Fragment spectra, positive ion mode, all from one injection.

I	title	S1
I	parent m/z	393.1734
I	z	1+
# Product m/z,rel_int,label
149.0233,11.4,C8H5O3+
150.0270,5.9,
261.1307,22.0,C10H22NaO6+
275.1100,19.3,C10H20NaO7+
305.1565,90.6,C12H26NaO7+ (loss of C3H4O3)
319.1360,19.7,C12H24NaO8+ (loss of C3H6O2)
331.1368,6.1,C13H24NaO8+ (loss of C2H6O2)
335.1667,9.5,C13H28NaO8+ (loss of C2H2O2)
361.1473,10.2,C14H26NaO9+ (loss of CH4O)
393.1721,100.0,precursor
-> Best ion formula, uncertain: C15H30NaO10+. (p = 0.63). tR 2.3 min.

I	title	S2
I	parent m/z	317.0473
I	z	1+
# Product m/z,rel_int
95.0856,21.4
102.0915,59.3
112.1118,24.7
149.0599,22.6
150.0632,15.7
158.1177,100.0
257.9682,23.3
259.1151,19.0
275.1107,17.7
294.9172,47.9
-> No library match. Formula: undetermined. Small ions: 112.1118 C7H14N+, 102.0915 C5H12NO+, 95.0856 C7H11+. tR 2.3 min.

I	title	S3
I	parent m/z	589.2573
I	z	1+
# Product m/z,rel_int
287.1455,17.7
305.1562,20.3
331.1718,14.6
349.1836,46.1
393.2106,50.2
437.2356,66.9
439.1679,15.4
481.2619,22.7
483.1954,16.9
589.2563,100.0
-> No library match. Candidate ion formulas, none certain: C30H41N2O8S+, score 0.22. tR 2.3 min.

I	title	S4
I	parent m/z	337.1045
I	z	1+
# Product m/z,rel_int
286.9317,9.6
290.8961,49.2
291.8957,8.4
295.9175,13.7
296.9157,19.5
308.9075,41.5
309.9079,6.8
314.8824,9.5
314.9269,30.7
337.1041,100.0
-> Composition C18H18NaO5+; not identified further. Another ion of the same compound would help confirm this. Much of the strong signal is not assigned to this ion. tR 2.4 min.

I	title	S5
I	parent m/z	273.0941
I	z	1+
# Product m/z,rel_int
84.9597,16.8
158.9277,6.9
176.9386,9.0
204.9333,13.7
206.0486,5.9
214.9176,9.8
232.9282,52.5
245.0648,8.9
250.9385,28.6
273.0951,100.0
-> Likely inorganic or metal-containing ion. (p = 0.80). tR 2.4 min.

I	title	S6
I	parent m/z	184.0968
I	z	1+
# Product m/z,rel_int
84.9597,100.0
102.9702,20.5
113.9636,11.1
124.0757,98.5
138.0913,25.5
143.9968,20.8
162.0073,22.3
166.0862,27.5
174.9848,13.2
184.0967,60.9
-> Composition C9H14NO3+; not identified further. This scan alone may not settle the call. tR 2.4 min.

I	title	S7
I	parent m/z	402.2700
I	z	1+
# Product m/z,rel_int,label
87.0441,35.0,C4H7O2+
89.0597,100.0,C4H9O2+
102.0550,36.1,
103.0389,79.1,C4H7O3+
131.0703,14.7,C6H11O3+
133.0859,63.8,
147.0651,10.1,C6H11O4+
177.1122,15.9,C8H17O4+
207.1227,8.3,C9H19O5+
384.2231,13.7,
-> Best ion formula, uncertain: C17H40NO9+. (p = 0.80). tR 2.4 min.

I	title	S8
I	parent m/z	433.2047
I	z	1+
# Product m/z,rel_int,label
87.0441,17.8,C4H7O2+
89.0597,100.0,C4H9O2+
90.0630,7.0,
133.0859,59.1,
134.0894,6.1,
177.1123,14.9,C8H17O4+
371.2276,12.7,
372.2310,4.7,
433.2041,58.6,precursor
-> Best ion formula, uncertain: C18H34NaO10+. Another ion of the same compound would help confirm this. (p = 0.68). tR 2.4 min.

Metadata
Sample origin: Homo sapiens
MS platform: Q Exactive
Study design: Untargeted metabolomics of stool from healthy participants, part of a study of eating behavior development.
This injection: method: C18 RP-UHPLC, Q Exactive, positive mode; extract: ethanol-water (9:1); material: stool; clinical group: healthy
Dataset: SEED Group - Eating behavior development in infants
Tags: Metabolomics
Accession: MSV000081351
